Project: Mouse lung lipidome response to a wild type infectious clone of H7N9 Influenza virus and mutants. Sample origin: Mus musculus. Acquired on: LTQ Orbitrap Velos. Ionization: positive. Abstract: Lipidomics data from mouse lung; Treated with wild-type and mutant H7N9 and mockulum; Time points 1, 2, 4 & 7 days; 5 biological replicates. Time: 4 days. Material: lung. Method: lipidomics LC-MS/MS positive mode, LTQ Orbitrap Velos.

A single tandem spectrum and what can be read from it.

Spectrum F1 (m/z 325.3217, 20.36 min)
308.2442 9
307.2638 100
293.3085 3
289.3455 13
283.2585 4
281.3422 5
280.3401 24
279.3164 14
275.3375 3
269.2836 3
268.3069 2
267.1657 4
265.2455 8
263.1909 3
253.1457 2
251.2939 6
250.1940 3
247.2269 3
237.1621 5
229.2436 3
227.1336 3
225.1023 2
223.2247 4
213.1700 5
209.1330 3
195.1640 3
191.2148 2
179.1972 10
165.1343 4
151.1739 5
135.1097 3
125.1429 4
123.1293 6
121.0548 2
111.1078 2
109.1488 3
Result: Mass differences fit HCl to 289.3455, CH2O2 to 279.3164. Formula: undetermined. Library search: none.
